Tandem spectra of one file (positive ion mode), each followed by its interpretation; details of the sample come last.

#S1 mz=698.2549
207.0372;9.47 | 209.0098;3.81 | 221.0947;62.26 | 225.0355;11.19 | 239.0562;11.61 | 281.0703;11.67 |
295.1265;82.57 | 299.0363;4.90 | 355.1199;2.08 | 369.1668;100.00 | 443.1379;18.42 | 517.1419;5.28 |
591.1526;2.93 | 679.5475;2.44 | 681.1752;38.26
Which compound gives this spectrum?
Reads as siloxane background ion. A better scan would help confirm this. Eluted at 63.7 min.

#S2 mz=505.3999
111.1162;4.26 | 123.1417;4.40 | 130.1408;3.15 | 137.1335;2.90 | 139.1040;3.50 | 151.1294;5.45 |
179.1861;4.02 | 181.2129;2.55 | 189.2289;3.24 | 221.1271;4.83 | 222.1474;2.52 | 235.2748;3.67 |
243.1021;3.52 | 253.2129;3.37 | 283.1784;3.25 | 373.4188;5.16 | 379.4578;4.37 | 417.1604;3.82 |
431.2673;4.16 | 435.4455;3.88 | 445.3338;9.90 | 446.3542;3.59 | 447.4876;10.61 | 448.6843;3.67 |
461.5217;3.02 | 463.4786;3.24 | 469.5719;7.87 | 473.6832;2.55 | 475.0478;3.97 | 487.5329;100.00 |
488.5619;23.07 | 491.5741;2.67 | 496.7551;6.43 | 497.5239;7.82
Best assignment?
Best ion formula, uncertain: C30H53N2O4+. A better scan would help confirm this. Some main peaks are unassigned, so the spectrum may be mixed. Eluted at 63.6 min.

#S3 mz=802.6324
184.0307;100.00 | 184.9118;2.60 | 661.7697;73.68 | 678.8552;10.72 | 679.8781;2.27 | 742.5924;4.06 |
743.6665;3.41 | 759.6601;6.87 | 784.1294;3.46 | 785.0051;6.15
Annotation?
Likely formula C45H88NO8P ([M+H]+, ion C45H89NO8P+). Likely class: Glycerophospholipids. Eluted at 64.6 min.

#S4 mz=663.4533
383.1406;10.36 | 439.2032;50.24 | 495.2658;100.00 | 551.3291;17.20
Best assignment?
[M+H]+ of C42H63O4P; probably Tris(2,4-di-tert-butylphenyl)phosphate, CC(C)(C)c1ccc(OP(=O)(Oc2ccc(C(C)(C)C)cc2C(C)(C)C)Oc2ccc(C(C)(C)C)cc2C(C)(C)C)c(C(C)(C)C)c1 or a near isomer. Likely class: Organic phosphoric acids and derivatives. Eluted at 64.1 min.
Fragment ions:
551.3291 = C34H48O4P+
495.2658 = C30H40O4P+
439.2032 = C26H32O4P+
383.1406 = C22H24O4P+
Chance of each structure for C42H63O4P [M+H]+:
Tris(2,4-di-tert-butylphenyl)phosphate, CC(C)(C)c1ccc(OP(=O)(Oc2ccc(C(C)(C)C)cc2C(C)(C)C)Oc2ccc(C(C)(C)C)cc2C(C)(C)C)c(C(C)(C)C)c1 0.43
tris(3,5-ditert-butylphenyl) phosphate, CC(C)(C)c1cc(OP(=O)(Oc2cc(C(C)(C)C)cc(C(C)(C)C)c2)Oc2cc(C(C)(C)C)cc(C(C)(C)C)c2)cc(C(C)(C)C)c1 0.03
none of these 0.54

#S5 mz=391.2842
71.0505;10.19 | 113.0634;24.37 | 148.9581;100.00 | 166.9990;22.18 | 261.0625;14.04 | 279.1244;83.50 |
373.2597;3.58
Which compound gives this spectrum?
Best ion formula, uncertain: C24H39O4+. A better scan would help confirm this. Some main peaks are unassigned, so the spectrum may be mixed. Eluted at 64.5 min.

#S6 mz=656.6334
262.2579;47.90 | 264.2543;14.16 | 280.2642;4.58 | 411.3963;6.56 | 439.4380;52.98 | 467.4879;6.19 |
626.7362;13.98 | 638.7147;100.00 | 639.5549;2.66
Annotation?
Composition C44H82NO2+; not identified further. A better scan would help confirm this. Some main peaks are unassigned, so the spectrum may be mixed. Eluted at 64.2 min.

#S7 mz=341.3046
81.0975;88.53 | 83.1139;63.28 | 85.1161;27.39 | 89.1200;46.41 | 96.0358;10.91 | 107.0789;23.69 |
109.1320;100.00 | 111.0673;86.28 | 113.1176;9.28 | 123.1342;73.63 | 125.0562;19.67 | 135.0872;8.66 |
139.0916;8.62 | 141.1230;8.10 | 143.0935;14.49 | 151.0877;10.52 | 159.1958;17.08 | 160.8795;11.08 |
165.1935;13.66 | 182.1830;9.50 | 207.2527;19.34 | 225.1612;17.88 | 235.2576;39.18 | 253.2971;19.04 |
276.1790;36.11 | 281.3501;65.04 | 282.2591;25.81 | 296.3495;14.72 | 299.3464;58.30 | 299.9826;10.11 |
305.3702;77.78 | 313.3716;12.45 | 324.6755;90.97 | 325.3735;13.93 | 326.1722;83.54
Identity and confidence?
Composition C21H41O3+; not identified further. A better scan would help confirm this. Some main peaks are unassigned, so the spectrum may be mixed. Eluted at 63.7 min.

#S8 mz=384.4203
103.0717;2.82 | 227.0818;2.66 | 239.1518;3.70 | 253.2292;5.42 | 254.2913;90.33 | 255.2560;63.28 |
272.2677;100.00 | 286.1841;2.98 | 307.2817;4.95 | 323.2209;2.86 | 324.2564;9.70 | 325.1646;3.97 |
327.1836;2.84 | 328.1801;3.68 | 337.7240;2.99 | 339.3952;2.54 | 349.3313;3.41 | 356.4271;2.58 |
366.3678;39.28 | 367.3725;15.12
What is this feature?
Composition C25H54NO+; not identified further. A better scan would help confirm this. Some main peaks are unassigned, so the spectrum may be mixed. Eluted at 64.7 min.

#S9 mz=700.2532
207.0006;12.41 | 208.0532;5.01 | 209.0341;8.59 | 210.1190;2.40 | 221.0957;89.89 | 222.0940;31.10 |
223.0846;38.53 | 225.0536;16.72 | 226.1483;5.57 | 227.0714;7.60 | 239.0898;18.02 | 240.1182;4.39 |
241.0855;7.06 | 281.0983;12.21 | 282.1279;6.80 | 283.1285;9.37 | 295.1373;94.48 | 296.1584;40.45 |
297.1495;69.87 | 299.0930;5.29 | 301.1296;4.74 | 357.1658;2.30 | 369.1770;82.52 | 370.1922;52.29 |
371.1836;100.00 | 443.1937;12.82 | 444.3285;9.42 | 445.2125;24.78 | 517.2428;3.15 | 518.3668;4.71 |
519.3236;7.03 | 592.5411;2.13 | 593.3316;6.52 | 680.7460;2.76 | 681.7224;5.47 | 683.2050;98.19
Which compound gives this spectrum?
Reads as siloxane background ion. A better scan would help confirm this. Eluted at 63.7 min.

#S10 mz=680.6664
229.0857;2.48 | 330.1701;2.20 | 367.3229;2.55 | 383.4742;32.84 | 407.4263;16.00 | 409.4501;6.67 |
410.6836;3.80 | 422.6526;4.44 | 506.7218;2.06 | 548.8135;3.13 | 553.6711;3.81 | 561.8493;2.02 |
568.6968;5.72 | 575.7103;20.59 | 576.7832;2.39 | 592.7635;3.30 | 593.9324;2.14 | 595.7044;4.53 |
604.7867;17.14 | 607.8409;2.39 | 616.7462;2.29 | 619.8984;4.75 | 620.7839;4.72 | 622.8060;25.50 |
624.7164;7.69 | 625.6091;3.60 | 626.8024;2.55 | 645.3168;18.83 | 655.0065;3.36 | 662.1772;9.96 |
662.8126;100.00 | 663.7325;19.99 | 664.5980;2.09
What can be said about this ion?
Reads as inorganic or metal-containing ion. Eluted at 64.0 min.

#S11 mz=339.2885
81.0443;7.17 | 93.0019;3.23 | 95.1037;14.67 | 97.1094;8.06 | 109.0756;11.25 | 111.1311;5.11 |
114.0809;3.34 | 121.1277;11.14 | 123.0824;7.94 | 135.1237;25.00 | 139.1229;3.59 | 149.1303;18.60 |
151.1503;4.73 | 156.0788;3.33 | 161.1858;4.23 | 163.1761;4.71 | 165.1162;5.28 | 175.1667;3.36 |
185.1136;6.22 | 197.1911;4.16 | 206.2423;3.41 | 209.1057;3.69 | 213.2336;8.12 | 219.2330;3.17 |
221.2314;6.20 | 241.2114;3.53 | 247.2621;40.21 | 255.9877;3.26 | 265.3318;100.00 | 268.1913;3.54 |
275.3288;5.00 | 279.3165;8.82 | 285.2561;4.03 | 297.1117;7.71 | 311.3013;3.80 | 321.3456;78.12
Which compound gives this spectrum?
Fragments with one fitting formula: 109.0756 C6H9N2+, 81.0443 C4H5N2+. No formula scored well. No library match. Eluted at 63.7 min.

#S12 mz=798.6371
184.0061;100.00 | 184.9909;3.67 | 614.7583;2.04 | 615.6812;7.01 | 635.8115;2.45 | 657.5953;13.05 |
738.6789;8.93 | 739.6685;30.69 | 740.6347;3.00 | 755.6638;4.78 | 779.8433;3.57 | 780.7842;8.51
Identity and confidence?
Best ion formula, uncertain: C46H89NO7P+. Eluted at 64.3 min.

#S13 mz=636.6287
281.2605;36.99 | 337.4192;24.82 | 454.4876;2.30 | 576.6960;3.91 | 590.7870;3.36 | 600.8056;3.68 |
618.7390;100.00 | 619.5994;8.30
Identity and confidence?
Best ion formula, uncertain: C41H82NO3+. A better scan would help confirm this. Some main peaks are unassigned, so the spectrum may be mixed. Eluted at 64.7 min.

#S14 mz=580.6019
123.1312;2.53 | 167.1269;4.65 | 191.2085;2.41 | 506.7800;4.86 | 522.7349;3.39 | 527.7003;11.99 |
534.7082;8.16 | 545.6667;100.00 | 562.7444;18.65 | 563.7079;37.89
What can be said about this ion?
Best ion formula, uncertain: C38H78NO2+. A better scan would help confirm this. Some main peaks are unassigned, so the spectrum may be mixed. Eluted at 64.6 min.

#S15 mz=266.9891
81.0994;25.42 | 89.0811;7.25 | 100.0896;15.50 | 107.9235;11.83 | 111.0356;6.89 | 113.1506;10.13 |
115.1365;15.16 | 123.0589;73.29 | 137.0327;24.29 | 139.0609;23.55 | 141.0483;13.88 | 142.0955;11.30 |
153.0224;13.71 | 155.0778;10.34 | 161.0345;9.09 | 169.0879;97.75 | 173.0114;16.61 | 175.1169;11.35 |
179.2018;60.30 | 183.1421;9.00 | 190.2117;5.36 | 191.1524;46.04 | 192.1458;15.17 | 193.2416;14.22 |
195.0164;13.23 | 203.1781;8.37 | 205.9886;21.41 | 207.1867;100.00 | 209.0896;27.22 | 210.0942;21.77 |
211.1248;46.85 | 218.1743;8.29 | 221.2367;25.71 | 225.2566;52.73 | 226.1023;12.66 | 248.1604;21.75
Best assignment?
Reads as inorganic or metal-containing ion. A better scan would help confirm this. Eluted at 64.6 min.

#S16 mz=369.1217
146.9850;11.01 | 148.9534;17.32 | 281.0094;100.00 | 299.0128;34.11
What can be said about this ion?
Reads as siloxane background ion. A better scan would help confirm this. Eluted at 63.8 min.

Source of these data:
Source: Homo sapiens
Mass spectrometer: LTQ Orbitrap Velos
Study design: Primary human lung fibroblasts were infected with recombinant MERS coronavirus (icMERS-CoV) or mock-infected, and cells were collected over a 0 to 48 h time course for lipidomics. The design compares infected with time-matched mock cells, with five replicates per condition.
Run details: material: primary lung fibroblasts; treatment: icMERS-CoV infection; time: 0 h; method: lipidomics LC-MS/MS, positive mode, HSS T3, LTQ Orbitrap Velos
Study: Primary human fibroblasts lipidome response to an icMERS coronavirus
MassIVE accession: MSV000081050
